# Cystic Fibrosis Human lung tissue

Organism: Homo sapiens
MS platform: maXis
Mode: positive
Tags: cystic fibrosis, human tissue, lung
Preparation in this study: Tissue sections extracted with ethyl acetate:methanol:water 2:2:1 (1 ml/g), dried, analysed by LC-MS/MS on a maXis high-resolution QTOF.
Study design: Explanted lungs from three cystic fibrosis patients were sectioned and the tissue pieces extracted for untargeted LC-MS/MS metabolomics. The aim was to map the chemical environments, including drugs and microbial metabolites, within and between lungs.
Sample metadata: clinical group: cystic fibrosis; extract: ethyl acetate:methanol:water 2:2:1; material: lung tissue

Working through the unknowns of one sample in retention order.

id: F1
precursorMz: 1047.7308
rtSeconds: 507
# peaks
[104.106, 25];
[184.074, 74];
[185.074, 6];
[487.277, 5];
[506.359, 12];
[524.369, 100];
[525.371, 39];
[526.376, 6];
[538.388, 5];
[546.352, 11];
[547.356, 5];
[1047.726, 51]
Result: Composition C52H109N2O14P2+; not identified further.

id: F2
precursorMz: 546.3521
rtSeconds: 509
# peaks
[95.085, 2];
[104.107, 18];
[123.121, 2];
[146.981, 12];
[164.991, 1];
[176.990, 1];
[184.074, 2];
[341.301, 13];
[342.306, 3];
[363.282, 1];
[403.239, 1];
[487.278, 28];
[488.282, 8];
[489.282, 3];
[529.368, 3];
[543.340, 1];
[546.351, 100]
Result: Tentatively the lipid LPC 18:0 (C26H54NO7P, [M+Na]+). Estimated probability 0.54.
Fragment ions: 104.107: C5H14NO+; 487.278: C23H45NaO7P+ (C3H9N lost); 546.351: precursor

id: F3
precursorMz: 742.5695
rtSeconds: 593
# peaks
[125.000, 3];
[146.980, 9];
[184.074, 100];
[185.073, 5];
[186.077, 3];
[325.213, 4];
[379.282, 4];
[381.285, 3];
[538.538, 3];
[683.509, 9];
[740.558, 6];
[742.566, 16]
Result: Tentatively the lipid PC O-34:3 (C42H80NO7P, [M+H]+). A better scan would help confirm this. Estimated probability 0.66.
Fragment ions: 379.282: C23H39O4+; 742.566: precursor

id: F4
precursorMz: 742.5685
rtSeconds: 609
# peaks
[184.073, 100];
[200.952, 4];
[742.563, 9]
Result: Tentative composition C42H81NO7P+. A better scan would help confirm this. Estimated probability 0.72.

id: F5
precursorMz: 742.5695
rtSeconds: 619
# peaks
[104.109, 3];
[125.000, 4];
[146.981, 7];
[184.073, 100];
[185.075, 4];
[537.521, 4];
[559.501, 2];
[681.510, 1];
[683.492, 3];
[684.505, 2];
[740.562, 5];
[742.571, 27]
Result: C42H81NO7P+; most likely C42H80NO7P as [M+H]+. No structure assigned. A better scan would help confirm this. Estimated probability 0.73.

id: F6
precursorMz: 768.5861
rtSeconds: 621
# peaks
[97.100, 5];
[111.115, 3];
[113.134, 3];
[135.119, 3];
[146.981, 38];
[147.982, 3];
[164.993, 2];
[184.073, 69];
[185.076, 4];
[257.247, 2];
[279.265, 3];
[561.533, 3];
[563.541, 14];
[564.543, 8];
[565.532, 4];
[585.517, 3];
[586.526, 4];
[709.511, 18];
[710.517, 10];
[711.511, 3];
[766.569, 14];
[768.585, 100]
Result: Tentative composition C44H83NO7P+. A better scan would help confirm this. Estimated probability 0.83.
Fragment ions: 97.100: C7H13+; 113.134: C8H17+; 561.533: C34H74O3P+; 563.541: C37H71O3+; 565.532: C40H69O+; 709.511: C41H74O7P+ (C3H9N lost); 710.517: C40H73NO7P+ (C4H10 lost); 768.585: precursor

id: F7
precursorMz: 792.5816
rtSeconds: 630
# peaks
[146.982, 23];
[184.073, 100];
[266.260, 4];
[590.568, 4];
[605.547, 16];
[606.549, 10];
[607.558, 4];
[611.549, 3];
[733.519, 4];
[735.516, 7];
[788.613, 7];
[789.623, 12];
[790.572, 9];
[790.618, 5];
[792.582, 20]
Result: Tentative composition C46H83NO7P+. A better scan would help confirm this. Estimated probability 0.75.
Fragment ions: 606.549: C38H72NO4+; 733.519: C43H74O7P+ (C3H9N lost); 792.582: precursor

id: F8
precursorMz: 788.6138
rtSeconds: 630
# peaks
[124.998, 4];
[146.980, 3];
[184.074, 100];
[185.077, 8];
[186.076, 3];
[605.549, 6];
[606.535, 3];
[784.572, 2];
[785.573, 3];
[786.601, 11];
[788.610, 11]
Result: C44H87NO8P+; most likely C44H86NO8P as [M+H]+. No structure assigned. Class: Glycerophospholipids. A better scan would help confirm this. Estimated probability 0.91.
Fragment ions: 605.549: C39H73O4+; 788.610: precursor

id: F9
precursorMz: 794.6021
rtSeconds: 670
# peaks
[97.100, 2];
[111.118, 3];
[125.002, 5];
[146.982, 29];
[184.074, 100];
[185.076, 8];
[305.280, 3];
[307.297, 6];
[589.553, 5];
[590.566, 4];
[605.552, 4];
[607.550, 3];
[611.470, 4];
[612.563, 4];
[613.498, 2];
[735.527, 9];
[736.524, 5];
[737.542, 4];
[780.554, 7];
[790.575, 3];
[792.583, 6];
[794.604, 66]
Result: C46H85NO7P+; most likely C46H84NO7P as [M+H]+. No structure assigned. A better scan would help confirm this. Estimated probability 0.86.
Fragment ions: 307.297: C21H39O+; 605.552: C39H73O4+; 735.527: C43H76O7P+ (C3H9N lost); 736.524: C42H75NO7P+ (C4H10 lost); 794.604: precursor

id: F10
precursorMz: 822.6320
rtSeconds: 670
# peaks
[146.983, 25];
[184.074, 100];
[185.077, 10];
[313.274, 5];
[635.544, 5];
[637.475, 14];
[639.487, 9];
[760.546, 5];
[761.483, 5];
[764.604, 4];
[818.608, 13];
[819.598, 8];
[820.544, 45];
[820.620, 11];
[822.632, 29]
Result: C48H89NO7P+; most likely C48H88NO7P as [M+H]+. No structure assigned. Class: Glycerophospholipids. A better scan would help confirm this. Estimated probability 0.89.
Fragment ions: 313.274: C19H37O3+; 635.544: C36H76O6P+; 822.632: precursor

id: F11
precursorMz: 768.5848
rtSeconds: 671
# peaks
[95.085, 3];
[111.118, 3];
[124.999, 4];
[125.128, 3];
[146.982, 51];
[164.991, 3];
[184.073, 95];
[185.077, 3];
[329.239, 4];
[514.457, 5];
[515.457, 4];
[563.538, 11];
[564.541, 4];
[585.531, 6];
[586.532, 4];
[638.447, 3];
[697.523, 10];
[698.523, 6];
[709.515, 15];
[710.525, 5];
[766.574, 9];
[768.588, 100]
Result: Tentative composition C44H83NO7P+. A better scan would help confirm this. Estimated probability 0.77.
Fragment ions: 563.538: C37H71O3+; 697.523: C40H74O7P+ (C4H9N lost); 698.523: C43H73NO4P+ (CH10O3 lost); 709.515: C41H74O7P+ (C3H9N lost); 768.588: precursor

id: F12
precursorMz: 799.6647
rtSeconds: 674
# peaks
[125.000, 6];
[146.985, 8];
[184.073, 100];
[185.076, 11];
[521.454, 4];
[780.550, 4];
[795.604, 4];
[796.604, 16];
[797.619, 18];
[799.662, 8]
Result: Likely the lipid SM 41:2;O2 (C46H91N2O6P, [M+H]+). Estimated probability 0.72.

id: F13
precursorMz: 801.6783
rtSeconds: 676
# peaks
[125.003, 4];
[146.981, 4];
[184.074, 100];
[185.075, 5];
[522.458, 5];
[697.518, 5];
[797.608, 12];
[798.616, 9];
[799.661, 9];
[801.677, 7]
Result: Likely the lipid SM 41:2;O2 (C46H91N2O6P, [M+H]+). What was isolated is the M+2 isotope of that ion. Estimated probability 0.79.

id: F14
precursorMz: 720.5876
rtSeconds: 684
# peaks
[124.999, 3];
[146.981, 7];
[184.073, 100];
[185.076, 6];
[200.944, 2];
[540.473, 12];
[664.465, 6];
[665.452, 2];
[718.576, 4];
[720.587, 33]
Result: Likely the lipid PC O-32:0 (C40H82NO7P, [M+H]+). Estimated probability 0.75.

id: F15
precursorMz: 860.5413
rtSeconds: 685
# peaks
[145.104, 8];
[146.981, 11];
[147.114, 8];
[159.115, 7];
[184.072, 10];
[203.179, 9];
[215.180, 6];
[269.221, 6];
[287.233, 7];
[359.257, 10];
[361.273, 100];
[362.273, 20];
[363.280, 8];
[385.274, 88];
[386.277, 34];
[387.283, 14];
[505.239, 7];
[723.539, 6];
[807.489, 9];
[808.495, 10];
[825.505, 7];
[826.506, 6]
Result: Tentative composition C48H79NO10P+.
Fragment ions: 203.179: C15H23+; 215.180: C16H23+; 359.257: C23H35O3+; 361.273: C23H37O3+; 807.489: C48H72O8P+ (2 H2O + NH3 lost); 808.495: C47H71NO8P+ (CH8O2 lost); 825.505: C48H74O9P+ (H2O + NH3 lost); 826.506: C47H73NO9P+ (CH6O lost)

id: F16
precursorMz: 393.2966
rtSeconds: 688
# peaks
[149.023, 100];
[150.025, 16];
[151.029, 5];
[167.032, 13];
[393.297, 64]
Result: C22H42NaO4+; most likely C22H42O4 as [M+Na]+. No structure assigned.

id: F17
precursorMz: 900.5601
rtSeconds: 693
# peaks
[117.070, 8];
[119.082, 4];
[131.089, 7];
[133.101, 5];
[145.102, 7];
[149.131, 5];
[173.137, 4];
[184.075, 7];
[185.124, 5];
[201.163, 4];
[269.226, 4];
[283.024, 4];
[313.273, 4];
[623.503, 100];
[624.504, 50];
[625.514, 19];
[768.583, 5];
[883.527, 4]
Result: Tentative composition C47H83NO13P+. Estimated probability 0.81.
Fragment ions: 117.070: C9H9+; 133.101: C10H13+; 145.102: C11H13+; 149.131: C11H17+; 201.163: C15H21+; 269.226: C20H29+; 313.273: C19H37O3+; 768.583: C44H83NO7P+; 883.527: C47H80O13P+ (NH3 lost)

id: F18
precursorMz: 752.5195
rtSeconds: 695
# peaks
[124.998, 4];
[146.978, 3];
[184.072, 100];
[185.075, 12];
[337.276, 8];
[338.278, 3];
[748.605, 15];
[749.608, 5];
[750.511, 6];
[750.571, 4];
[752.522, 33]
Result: C42H75NO8P+; most likely C42H74NO8P as [M+H]+. No structure assigned. A better scan would help confirm this. Estimated probability 0.73.

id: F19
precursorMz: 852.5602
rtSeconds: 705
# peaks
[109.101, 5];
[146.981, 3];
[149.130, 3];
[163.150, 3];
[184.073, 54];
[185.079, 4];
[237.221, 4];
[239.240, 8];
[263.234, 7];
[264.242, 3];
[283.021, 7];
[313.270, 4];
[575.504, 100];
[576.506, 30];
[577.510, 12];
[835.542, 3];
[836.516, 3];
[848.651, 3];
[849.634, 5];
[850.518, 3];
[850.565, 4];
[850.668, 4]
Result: Tentative composition C43H83NO13P+. Estimated probability 0.85.
Fragment ions: 109.101: C8H13+; 237.221: C16H29O+; 263.234: C18H31O+; 283.021: C8H12O9P+; 575.504: C37H67O4+

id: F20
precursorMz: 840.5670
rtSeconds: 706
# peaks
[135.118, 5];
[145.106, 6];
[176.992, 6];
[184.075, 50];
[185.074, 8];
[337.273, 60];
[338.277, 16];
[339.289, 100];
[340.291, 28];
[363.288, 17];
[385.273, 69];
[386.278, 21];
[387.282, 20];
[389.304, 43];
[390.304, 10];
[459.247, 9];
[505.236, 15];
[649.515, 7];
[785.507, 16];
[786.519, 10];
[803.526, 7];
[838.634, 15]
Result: C46H83NO10P+; most likely C46H82NO10P as [M+H]+. No structure assigned. Class: Glycerophospholipids. Estimated probability 0.77.
Fragment ions: 135.118: C10H15+; 337.273: C21H37O3+; 339.289: C21H39O3+; 363.288: C23H39O3+; 389.304: C25H41O3+

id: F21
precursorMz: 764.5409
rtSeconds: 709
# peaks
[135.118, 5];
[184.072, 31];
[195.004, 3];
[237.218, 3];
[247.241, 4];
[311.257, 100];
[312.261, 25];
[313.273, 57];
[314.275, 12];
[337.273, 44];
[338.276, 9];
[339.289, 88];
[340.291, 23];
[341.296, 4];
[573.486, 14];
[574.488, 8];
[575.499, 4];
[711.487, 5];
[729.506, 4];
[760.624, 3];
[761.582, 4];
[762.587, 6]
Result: Tentative composition C40H79NO10P+. Class: Glycerophospholipids. Estimated probability 0.79.
Fragment ions: 135.118: C10H15+; 311.257: C19H35O3+; 313.273: C19H37O3+; 337.273: C21H37O3+; 339.289: C21H39O3+; 573.486: C37H65O4+

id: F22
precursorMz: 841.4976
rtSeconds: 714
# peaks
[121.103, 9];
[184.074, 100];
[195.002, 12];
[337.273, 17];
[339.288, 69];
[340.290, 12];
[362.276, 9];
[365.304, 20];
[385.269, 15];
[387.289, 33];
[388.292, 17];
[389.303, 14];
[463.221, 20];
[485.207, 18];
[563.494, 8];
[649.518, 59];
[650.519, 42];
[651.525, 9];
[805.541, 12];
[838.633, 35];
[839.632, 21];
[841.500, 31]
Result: By mass alone: 121.103 C9H13+.
